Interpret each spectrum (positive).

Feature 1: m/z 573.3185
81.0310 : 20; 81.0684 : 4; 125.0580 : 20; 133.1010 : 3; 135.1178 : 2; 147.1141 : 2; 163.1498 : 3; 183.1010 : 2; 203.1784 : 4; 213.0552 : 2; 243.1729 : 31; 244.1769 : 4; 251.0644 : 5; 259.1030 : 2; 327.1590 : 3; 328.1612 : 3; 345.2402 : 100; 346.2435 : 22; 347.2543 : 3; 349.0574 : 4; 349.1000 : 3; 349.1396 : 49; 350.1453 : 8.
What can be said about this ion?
Best ion formula, uncertain: C34H46NaO6+. Eluted at 122 s.
Peak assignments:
  81.0310: C3H6NaO+
  125.0580: C5H10NaO2+
  345.2402: C20H34NaO3+
  349.1396: C20H22NaO4+

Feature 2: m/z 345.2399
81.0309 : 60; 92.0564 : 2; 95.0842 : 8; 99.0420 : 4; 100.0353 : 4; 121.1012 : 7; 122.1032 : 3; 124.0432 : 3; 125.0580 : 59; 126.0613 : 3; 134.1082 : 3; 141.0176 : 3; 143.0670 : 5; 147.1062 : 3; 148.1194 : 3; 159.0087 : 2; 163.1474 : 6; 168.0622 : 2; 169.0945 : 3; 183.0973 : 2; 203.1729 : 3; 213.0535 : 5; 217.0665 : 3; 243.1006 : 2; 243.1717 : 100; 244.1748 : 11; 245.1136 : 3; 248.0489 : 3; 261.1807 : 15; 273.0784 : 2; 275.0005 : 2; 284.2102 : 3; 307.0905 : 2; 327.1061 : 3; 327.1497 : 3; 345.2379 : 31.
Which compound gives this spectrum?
Likely formula C20H34O3 ([M+Na]+, ion C20H34NaO3+). Eluted at 117 s.
Peak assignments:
  81.0309: C3H6NaO+
  121.1012: C9H13+
  125.0580: C5H10NaO2+
  143.0670: C5H12NaO3+
  163.1474: C12H19+
  243.1717: C15H24NaO+
  345.2379: precursor
Structure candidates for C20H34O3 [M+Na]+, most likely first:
  CC(C)CC(=O)OC1CC2(C)OC(C)(C)C1CC1C(C)CCC12 0.11
  CC1=CCC2(C)CCC(O)(C(C)C)C2C(OC(=O)CC(C)C)C1 0.05
  CCC(C)C(=O)OC(C)(C)C12CC3CC(C1)C(C(C)(C)O)(C3)C2 0.04
  other 0.80

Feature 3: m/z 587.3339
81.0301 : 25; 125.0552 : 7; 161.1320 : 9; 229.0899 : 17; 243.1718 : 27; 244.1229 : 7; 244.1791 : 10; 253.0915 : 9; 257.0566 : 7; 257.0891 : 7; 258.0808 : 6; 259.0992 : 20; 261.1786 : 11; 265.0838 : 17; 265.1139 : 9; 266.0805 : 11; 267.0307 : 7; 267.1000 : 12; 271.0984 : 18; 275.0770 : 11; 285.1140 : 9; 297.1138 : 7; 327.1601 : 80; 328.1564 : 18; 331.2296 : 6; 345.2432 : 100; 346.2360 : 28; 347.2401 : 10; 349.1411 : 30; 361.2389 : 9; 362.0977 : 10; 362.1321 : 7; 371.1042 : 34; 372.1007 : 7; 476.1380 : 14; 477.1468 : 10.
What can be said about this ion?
Likely formula C35H48O6 ([M+Na]+, ion C35H48NaO6+). This scan alone may not settle the call. Eluted at 108 s.
Peak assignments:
  81.0301: C3H6NaO+
  161.1320: C12H17+
  243.1718: C15H24NaO+
  257.0566: C16H10NaO2+
  265.0838: C15H14NaO3+
  327.1601: C20H23O4+
  345.2432: C22H33O3+
  349.1411: C20H22NaO4+
  361.2389: C22H33O4+

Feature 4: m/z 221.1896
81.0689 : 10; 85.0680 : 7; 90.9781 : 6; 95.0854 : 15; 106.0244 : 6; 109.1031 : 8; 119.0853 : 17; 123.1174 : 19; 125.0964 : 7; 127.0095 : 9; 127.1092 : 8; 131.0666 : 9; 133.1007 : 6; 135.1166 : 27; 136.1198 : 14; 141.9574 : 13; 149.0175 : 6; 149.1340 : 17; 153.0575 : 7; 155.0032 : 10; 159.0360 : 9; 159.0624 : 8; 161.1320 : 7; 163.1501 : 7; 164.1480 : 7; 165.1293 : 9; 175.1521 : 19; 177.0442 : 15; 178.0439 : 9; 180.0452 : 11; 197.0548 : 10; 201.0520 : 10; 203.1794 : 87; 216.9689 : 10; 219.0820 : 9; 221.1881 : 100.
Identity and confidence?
Formula candidates: C15H25O+ (39% of fragment height). If C15H25O+: assigned ions: 203.1794 C15H23+, 161.1320 C12H17+, 135.1166 C10H15+, 133.1007 C10H13+, 125.0964 C8H13O+, 123.1174 C9H15+, 119.0853 C9H11+, 95.0854 C7H11+, 81.0689 C6H9+. Neutral losses: H2O to 203.1794. Eluted at 127 s.

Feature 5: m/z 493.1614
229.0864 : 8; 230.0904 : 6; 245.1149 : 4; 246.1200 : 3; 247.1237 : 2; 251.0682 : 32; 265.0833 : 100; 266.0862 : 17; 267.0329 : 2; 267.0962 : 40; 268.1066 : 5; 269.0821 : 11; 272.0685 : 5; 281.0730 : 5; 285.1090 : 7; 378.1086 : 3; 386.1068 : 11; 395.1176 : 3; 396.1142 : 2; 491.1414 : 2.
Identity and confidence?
Likely formula C29H26O6 ([M+Na]+, ion C29H26NaO6+). Eluted at 147 s.
Peak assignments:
  229.0864: C14H13O3+
  251.0682: C14H12NaO3+
  265.0833: C15H14NaO3+
  269.0821: C16H13O4+
  285.1090: C15H18NaO4+

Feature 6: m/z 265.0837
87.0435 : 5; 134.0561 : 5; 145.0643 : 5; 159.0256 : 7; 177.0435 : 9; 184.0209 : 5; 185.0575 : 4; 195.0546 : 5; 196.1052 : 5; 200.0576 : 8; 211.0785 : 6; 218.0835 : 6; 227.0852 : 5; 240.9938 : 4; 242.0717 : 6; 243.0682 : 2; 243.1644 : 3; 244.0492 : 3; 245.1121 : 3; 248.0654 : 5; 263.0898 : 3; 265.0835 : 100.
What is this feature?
Ion formula C15H14NaO3+; adduct and structure open. Another ion of the same compound would help confirm this. Eluted at 91 s.

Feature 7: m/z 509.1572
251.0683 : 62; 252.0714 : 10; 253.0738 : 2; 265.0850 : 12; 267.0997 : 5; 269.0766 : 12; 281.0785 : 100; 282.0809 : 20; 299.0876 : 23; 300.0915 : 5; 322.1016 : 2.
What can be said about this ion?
[M+K]+ of C26H30O8; probably Limonin, CC1(C)OC2CC(=O)OCC23C1CC(=O)C1(C)C3CCC2(C)C(c3ccoc3)OC(=O)C3OC321 or a near isomer. Another ion of the same compound would help confirm this. Eluted at 153 s.
Peak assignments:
  251.0683: C11H16KO4+
  267.0997: C12H20KO4+
  281.0785: C12H18KO5+
  299.0876: C12H20KO6+

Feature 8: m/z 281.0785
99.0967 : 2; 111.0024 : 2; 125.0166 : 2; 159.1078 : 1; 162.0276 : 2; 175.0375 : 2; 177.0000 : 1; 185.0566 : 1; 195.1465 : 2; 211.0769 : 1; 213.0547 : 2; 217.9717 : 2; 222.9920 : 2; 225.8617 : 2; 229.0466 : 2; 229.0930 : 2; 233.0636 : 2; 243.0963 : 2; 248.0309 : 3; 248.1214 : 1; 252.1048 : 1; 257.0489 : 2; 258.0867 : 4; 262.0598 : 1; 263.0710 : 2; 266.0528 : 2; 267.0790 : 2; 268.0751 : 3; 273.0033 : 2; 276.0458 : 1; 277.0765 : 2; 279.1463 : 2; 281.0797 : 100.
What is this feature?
Best ion formula, uncertain: C15H14NaO4+. This scan alone may not settle the call. Eluted at 122 s.

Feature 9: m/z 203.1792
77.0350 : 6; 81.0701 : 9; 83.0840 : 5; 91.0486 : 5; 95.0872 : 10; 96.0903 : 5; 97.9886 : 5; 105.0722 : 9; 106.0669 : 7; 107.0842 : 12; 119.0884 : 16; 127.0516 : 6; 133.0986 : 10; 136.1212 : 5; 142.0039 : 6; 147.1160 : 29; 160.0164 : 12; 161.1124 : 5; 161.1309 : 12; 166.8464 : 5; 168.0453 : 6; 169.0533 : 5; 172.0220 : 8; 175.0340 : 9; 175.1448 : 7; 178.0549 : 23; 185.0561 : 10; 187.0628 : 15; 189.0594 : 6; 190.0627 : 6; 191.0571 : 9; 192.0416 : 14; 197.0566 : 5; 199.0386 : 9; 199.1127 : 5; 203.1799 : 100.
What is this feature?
Ion formula C15H23+; adduct and structure open. Eluted at 125 s.

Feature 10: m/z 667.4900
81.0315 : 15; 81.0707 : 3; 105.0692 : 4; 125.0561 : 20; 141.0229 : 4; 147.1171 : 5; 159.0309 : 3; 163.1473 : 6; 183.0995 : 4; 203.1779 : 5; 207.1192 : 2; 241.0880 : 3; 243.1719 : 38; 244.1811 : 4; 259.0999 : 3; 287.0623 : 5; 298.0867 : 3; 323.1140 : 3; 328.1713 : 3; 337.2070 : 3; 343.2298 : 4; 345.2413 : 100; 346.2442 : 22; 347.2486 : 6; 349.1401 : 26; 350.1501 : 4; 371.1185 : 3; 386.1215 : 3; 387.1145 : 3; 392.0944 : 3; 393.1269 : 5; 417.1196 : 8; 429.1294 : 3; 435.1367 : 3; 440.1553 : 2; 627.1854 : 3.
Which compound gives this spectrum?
Best ion formula, uncertain: C40H68NaO6+. Eluted at 94 s.
Peak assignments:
  81.0315: C3H6NaO+
  147.1171: C11H15+
  163.1473: C12H19+
  183.0995: C8H16NaO3+
  243.1719: C15H24NaO+

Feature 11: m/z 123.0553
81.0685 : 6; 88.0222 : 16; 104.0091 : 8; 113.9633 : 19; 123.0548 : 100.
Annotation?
Best ion formula, uncertain: C6H7N2O+. Eluted at 114 s.

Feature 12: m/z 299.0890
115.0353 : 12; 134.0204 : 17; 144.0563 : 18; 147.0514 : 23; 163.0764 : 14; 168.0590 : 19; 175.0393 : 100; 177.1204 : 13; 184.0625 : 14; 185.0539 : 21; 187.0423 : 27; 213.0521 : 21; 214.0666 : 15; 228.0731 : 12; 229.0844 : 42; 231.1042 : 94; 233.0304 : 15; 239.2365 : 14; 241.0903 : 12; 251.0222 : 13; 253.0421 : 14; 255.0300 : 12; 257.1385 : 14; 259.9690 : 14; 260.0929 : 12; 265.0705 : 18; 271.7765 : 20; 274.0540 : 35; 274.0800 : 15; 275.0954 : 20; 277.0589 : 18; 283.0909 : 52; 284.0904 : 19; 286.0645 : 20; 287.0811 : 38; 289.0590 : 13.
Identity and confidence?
Best ion formula, uncertain: C15H16NaO5+. Some main peaks are unassigned, so the spectrum may be mixed. Eluted at 111 s.

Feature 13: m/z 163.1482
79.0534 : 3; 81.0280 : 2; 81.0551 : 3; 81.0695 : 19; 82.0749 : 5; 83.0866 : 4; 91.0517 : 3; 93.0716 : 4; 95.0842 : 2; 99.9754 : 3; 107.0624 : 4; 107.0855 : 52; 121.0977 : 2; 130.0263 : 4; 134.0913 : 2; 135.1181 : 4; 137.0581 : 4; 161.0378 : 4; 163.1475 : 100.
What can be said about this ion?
Ion formula C12H19+; adduct and structure open. This scan alone may not settle the call. Eluted at 124 s.
Peak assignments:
  79.0534: C6H7+ (loss of C6H12)
  81.0695: C6H9+ (loss of C6H10)
  107.0855: C8H11+ (loss of C4H8)
  163.1475: precursor

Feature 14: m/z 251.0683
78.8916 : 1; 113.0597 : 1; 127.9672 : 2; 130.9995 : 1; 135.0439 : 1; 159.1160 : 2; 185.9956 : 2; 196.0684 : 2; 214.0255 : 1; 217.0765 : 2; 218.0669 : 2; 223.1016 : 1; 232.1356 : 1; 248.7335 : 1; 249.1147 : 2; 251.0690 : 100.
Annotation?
Best ion formula, uncertain: C14H12NaO3+. Possibly formed in the source. Eluted at 151 s.

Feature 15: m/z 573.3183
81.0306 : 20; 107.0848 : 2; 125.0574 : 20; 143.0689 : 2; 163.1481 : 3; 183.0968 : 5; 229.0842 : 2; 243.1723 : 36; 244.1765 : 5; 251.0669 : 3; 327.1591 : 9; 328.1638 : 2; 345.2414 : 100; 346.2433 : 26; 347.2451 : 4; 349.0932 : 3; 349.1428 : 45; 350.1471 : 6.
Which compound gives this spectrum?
Best ion formula, uncertain: C34H46NaO6+. Eluted at 90 s.
Peak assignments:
  81.0306: C3H6NaO+
  125.0574: C5H10NaO2+
  243.1723: C15H24NaO+
  327.1591: C20H23O4+
  349.1428: C22H21O4+

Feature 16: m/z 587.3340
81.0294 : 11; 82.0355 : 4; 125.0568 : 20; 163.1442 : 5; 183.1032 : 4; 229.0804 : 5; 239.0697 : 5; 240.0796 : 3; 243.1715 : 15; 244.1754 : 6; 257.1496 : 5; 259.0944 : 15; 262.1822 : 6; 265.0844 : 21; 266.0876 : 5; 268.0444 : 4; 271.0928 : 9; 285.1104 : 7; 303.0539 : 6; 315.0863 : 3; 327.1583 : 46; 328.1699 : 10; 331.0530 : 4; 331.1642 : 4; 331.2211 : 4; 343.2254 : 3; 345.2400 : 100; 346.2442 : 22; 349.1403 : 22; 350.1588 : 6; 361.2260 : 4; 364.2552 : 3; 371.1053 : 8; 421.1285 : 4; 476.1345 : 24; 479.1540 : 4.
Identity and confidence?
Likely formula C35H48O6 ([M+Na]+, ion C35H48NaO6+). This scan alone may not settle the call. Eluted at 144 s.
Peak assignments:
  125.0568: C5H10NaO2+
  239.0697: C15H11O3+
  243.1715: C15H24NaO+
  257.1496: C15H22NaO2+
  259.0944: C13H16NaO4+
  271.0928: C14H16NaO4+
  345.2400: C20H34NaO3+
  349.1403: C20H22NaO4+

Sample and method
MS platform: maXis 4G
This injection: run type: blank; method: maXis 4G LC-MS
Dataset: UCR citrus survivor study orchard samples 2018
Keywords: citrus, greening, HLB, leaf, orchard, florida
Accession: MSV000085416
